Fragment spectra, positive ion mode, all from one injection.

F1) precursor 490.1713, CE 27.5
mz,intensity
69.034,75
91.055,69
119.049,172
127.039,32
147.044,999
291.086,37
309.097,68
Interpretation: Tentatively O=C(C=Cc1ccc(O)cc1)OC1OC(CO)C(OC(=O)C=Cc2ccc(O)cc2)C(O)C1O or a related isomer (C24H24O10, [M+NH4]+). Class: Cinnamic acids and derivatives.
Assigned peaks: 309.097 C15H17O7+ | 147.044 C9H7O2+ | 119.049 C8H7O+ | 91.055 C7H7+ | 69.034 C4H5O+
Structure candidates for C24H24O10 [M+NH4]+, most likely first: O=C(C=Cc1ccc(O)cc1)OCC1OC(OC(=O)C=Cc2ccc(O)cc2)C(O)C(O)C1O, p=13% | O=C(C=Cc1ccc(O)cc1)OC1OC(CO)C(OC(=O)C=Cc2ccc(O)cc2)C(O)C1O, p=7% | not listed, p=80%

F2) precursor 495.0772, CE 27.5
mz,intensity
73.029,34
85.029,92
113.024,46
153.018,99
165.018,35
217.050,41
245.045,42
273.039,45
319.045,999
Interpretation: Tentatively Myricetin 3-glucuronide, O=C(O)C1OC(Oc2c(-c3cc(O)c(O)c(O)c3)oc3cc(O)cc(O)c3c2=O)C(O)C(O)C1O or a related isomer (C21H18O14, [M+H]+).
Assigned peaks: 319.045 C15H11O8+ | 273.039 C14H9O6+ | 245.045 C13H9O5+ | 217.050 C12H9O4+ | 153.018 C7H5O4+ | 113.024 C5H5O3+ | 85.029 C4H5O2+
Structure candidates for C21H18O14 [M+H]+, most likely first: Myricetin 3-glucuronide, O=C(O)C1OC(Oc2c(-c3cc(O)c(O)c(O)c3)oc3cc(O)cc(O)c3c2=O)C(O)C(O)C1O, p=65% | not listed, p=35%

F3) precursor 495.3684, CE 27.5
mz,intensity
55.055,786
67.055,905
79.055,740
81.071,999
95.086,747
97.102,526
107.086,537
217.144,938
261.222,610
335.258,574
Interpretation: Best ion formula, uncertain: C29H51O6+.
Assigned peaks: 335.258 C21H35O3+ | 261.222 C18H29O+ | 217.144 C11H21O4+ | 107.086 C8H11+ | 97.102 C7H13+ | 95.086 C7H11+ | 81.071 C6H9+ | 79.055 C6H7+ | 67.055 C5H7+ | 55.055 C4H7+

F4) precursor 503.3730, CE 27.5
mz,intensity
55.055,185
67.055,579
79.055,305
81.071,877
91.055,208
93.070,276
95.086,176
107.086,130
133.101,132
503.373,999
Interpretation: Best ion formula, uncertain: C31H51O5+.
Assigned peaks: 503.373 precursor | 133.101 C10H13+ | 107.086 C8H11+ | 95.086 C7H11+ | 93.070 C7H9+ | 91.055 C7H7+ | 81.071 C6H9+ | 79.055 C6H7+ | 67.055 C5H7+ | 55.055 C4H7+

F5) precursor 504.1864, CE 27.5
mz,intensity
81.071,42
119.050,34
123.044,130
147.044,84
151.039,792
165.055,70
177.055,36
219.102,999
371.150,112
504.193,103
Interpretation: Tentative formulas, best first: C25H30NO10+ 0.88. If C25H30NO10+: fragment formulas: 371.150 C21H23O6+, 219.102 C13H15O3+, 165.055 C9H9O3+, 151.039 C8H7O3+, 147.044 C9H7O2+, 123.044 C7H7O2+, 81.071 C6H9+.

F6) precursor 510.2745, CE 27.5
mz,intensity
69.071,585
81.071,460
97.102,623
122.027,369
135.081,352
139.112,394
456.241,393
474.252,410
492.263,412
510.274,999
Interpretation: Neutral losses: H2O to 492.263. Fragments with one fitting formula: 139.112 C9H15O+, 135.081 C9H11O+, 97.102 C7H13+, 81.071 C6H9+.

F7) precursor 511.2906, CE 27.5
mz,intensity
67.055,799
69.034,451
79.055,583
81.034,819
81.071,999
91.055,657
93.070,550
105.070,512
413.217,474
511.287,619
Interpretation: Fragments with one fitting formula: 105.070 C8H9+, 93.070 C7H9+, 91.055 C7H7+, 81.071 C6H9+, 81.034 C5H5O+, 79.055 C6H7+. Possible markers: 91.055 (benzyl or tropylium).

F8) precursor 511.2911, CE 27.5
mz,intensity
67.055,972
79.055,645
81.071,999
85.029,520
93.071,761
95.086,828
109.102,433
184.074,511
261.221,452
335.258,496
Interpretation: Neutral losses: C6H8O6 to 335.258. Fragments with one fitting formula: 109.102 C8H13+, 95.086 C7H11+, 93.071 C7H9+, 85.029 C4H5O2+, 81.071 C6H9+, 79.055 C6H7+.

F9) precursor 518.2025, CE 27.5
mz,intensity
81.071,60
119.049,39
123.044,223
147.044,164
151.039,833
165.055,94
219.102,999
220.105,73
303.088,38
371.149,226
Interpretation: Best ion formula, uncertain: C26H32NO10+.
Assigned peaks: 371.149 C21H23O6+ | 219.102 C13H15O3+ | 165.055 C9H9O3+ | 151.039 C8H7O3+ | 147.044 C9H7O2+ | 123.044 C7H7O2+ | 81.071 C6H9+

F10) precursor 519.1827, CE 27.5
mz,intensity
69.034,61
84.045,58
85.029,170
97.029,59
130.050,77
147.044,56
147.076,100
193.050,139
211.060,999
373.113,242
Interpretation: Likely formula C21H30N2O13 ([M+H]+, ion C21H31N2O13+).
Assigned peaks: 373.113 C16H21O10+ | 211.060 C10H11O5+ | 193.050 C10H9O4+ | 147.076 C5H11N2O3+ | 147.044 C9H7O2+ | 130.050 C5H8NO3+ | 97.029 C5H5O2+ | 85.029 C4H5O2+ | 84.045 C4H6NO+ | 69.034 C4H5O+

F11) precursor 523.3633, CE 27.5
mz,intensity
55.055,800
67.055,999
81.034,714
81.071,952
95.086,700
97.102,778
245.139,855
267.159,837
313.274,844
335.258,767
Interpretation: Fragments with one fitting formula: 97.102 C7H13+, 95.086 C7H11+, 81.071 C6H9+, 81.034 C5H5O+.

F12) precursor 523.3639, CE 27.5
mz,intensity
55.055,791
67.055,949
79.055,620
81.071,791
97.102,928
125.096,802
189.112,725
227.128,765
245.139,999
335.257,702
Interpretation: Best ion formula, uncertain: C30H51O7+.
Assigned peaks: 335.257 C21H35O3+ | 245.139 C12H21O5+ | 227.128 C12H19O4+ | 189.112 C9H17O4+ | 125.096 C8H13O+ | 97.102 C7H13+ | 81.071 C6H9+ | 79.055 C6H7+ | 67.055 C5H7+ | 55.055 C4H7+

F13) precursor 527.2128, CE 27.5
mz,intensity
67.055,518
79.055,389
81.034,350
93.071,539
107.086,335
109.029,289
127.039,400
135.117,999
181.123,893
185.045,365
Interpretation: Likely formula C25H34O12 ([M+H]+, ion C25H35O12+).
Assigned peaks: 185.045 C8H9O5+ | 181.123 C11H17O2+ | 135.117 C10H15+ | 127.039 C6H7O3+ | 109.029 C6H5O2+ | 107.086 C8H11+ | 93.071 C7H9+ | 81.034 C5H5O+ | 79.055 C6H7+ | 67.055 C5H7+

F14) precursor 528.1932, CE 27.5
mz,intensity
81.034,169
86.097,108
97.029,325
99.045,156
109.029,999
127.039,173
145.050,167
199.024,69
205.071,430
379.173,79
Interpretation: Tentatively CC(=O)OCC1OC(OC2(COC(C)=O)OC(CO)C(O)C2O)C(OC(C)=O)C(OC(C)=O)C1O or a related isomer (C20H30O15, [M+NH4]+). Class: Carboxylic acids and derivatives.
Assigned peaks: 205.071 C8H13O6+ | 199.024 C8H7O6+ | 145.050 C6H9O4+ | 127.039 C6H7O3+ | 109.029 C6H5O2+ | 99.045 C5H7O2+ | 97.029 C5H5O2+ | 81.034 C5H5O+
Structure candidates for C20H30O15 [M+NH4]+, most likely first: CC(=O)OCC1OC(OC2(COC(C)=O)OC(CO)C(O)C2O)C(OC(C)=O)C(OC(C)=O)C1O, p=22% | CC(=O)OC1C(OC2(CO)OC(CO)C(OC(C)=O)C2OC(C)=O)OC(CO)C(O)C1OC(C)=O, p=5% | CC(=O)OCC1OC(OC2OC(COC(C)=O)C(OC(C)=O)C(OC(C)=O)C2O)C(O)C(O)C1O, p=4% | not listed, p=69%

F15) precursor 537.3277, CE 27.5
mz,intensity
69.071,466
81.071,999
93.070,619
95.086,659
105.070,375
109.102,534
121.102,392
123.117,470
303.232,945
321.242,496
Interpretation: Fragments with one fitting formula: 123.117 C9H15+, 121.102 C9H13+, 109.102 C8H13+, 105.070 C8H9+, 95.086 C7H11+, 93.070 C7H9+, 81.071 C6H9+, 69.071 C5H9+.

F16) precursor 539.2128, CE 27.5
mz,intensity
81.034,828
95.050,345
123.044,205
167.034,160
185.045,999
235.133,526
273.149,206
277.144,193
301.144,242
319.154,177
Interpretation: Likely formula C26H34O12 ([M+H]+, ion C26H35O12+).
Assigned peaks: 319.154 C18H23O5+ | 301.144 C18H21O4+ | 277.144 C16H21O4+ | 273.149 C17H21O3+ | 235.133 C14H19O3+ | 185.045 C8H9O5+ | 167.034 C8H7O4+ | 123.044 C7H7O2+ | 95.050 C6H7O+ | 81.034 C5H5O+

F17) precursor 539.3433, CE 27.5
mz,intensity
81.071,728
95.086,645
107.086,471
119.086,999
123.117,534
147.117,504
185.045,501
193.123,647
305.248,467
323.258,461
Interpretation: Fragments with one fitting formula: 147.117 C11H15+, 123.117 C9H15+, 119.086 C9H11+, 107.086 C8H11+, 95.086 C7H11+, 81.071 C6H9+. Tentative formulas, best first: C27H47N4O7+ 0.16.

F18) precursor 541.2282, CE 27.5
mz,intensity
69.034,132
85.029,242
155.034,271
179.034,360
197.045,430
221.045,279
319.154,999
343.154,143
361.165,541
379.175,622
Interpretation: Likely formula C26H36O12 ([M+H]+, ion C26H37O12+).
Assigned peaks: 379.175 C20H27O7+ | 361.165 C20H25O6+ | 343.154 C20H23O5+ | 319.154 C18H23O5+ | 221.045 C11H9O5+ | 197.045 C9H9O5+ | 179.034 C9H7O4+ | 155.034 C7H7O4+ | 85.029 C4H5O2+ | 69.034 C4H5O+

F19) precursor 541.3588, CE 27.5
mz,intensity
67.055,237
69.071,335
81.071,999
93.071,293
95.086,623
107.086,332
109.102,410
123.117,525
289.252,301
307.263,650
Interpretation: Best ion formula, uncertain: C26H53O11+.
Assigned peaks: 289.252 C20H33O+ | 123.117 C9H15+ | 109.102 C8H13+ | 107.086 C8H11+ | 95.086 C7H11+ | 93.071 C7H9+ | 81.071 C6H9+ | 69.071 C5H9+ | 67.055 C5H7+

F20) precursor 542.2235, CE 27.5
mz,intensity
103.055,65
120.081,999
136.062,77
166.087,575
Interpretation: Best ion formula, uncertain: C25H36NO12+.
Assigned peaks: 166.087 C9H12NO2+ | 120.081 C8H10N+ | 103.055 C8H7+

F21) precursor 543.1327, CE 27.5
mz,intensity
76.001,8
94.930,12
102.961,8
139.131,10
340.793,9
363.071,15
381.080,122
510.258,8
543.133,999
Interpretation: Best ion formula, uncertain: C21H28NaO15+.
Assigned peaks: 543.133 precursor | 381.080 C15H18NaO10+ | 363.071 C15H16NaO9+

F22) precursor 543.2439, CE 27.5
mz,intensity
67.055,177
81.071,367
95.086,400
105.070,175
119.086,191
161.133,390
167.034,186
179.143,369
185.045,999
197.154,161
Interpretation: Likely formula C26H38O12 ([M+H]+, ion C26H39O12+).
Assigned peaks: 197.154 C12H21O2+ | 185.045 C8H9O5+ | 179.143 C12H19O+ | 167.034 C8H7O4+ | 161.133 C12H17+ | 119.086 C9H11+ | 105.070 C8H9+ | 95.086 C7H11+ | 81.071 C6H9+ | 67.055 C5H7+

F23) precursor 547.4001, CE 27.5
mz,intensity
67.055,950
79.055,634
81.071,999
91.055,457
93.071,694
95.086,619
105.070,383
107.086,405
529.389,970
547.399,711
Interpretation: Best ion formula, uncertain: C33H55O6+.
Assigned peaks: 547.399 precursor | 529.389 C33H53O5+ | 107.086 C8H11+ | 105.070 C8H9+ | 95.086 C7H11+ | 93.071 C7H9+ | 91.055 C7H7+ | 81.071 C6H9+ | 79.055 C6H7+ | 67.055 C5H7+

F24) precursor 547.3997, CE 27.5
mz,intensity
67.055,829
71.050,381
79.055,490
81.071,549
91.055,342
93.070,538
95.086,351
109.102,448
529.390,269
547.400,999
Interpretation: Best ion formula, uncertain: C33H55O6+.
Assigned peaks: 547.400 precursor | 529.390 C33H53O5+ | 109.102 C8H13+ | 95.086 C7H11+ | 93.070 C7H9+ | 91.055 C7H7+ | 81.071 C6H9+ | 79.055 C6H7+ | 71.050 C4H7O+ | 67.055 C5H7+

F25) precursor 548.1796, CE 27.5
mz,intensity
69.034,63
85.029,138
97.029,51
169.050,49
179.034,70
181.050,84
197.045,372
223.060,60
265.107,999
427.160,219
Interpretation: Fragments with one fitting formula: 97.029 C5H5O2+, 85.029 C4H5O2+, 69.034 C4H5O+. Tentative formulas, best first: C23H34NO12S+ 0.28.

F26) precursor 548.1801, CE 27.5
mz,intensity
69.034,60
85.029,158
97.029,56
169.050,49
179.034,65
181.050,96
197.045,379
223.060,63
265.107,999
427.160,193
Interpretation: Fragments with one fitting formula: 97.029 C5H5O2+, 85.029 C4H5O2+, 69.034 C4H5O+. Tentative formulas, best first: C23H34NO12S+ 0.25.

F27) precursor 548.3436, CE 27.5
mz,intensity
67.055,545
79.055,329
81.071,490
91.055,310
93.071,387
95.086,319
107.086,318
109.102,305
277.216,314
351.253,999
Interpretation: Tentatively the lipid MGMG 18:3;O (C27H46O10, [M+NH4]+).
Assigned peaks: 351.253 C21H35O4+ | 277.216 C18H29O2+ | 109.102 C8H13+ | 107.086 C8H11+ | 95.086 C7H11+ | 93.071 C7H9+ | 91.055 C7H7+ | 81.071 C6H9+ | 79.055 C6H7+ | 67.055 C5H7+

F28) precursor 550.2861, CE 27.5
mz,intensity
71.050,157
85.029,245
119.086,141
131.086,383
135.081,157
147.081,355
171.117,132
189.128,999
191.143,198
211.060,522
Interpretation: Best ion formula, uncertain: C25H44NO12+.
Assigned peaks: 211.060 C10H11O5+ | 191.143 C13H19O+ | 189.128 C13H17O+ | 171.117 C13H15+ | 147.081 C10H11O+ | 135.081 C9H11O+ | 131.086 C10H11+ | 119.086 C9H11+ | 85.029 C4H5O2+ | 71.050 C4H7O+

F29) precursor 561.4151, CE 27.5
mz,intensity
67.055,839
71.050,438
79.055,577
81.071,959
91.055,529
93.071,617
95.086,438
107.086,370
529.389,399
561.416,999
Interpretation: Best ion formula, uncertain: C34H57O6+.
Assigned peaks: 561.416 precursor | 529.389 C33H53O5+ | 107.086 C8H11+ | 95.086 C7H11+ | 93.071 C7H9+ | 91.055 C7H7+ | 81.071 C6H9+ | 79.055 C6H7+ | 71.050 C4H7O+ | 67.055 C5H7+

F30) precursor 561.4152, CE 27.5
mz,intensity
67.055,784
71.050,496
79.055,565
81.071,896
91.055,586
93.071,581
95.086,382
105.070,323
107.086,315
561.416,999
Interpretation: Best ion formula, uncertain: C34H57O6+.
Assigned peaks: 561.416 precursor | 107.086 C8H11+ | 105.070 C8H9+ | 95.086 C7H11+ | 93.071 C7H9+ | 91.055 C7H7+ | 81.071 C6H9+ | 79.055 C6H7+ | 71.050 C4H7O+ | 67.055 C5H7+

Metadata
Species named by the depositors: Pleuropterus multiflorus
Acquired on: Q Exactive
Title: Reference metabolome of Pleuropterus multiflorus, several tissues, redundant spectra removed
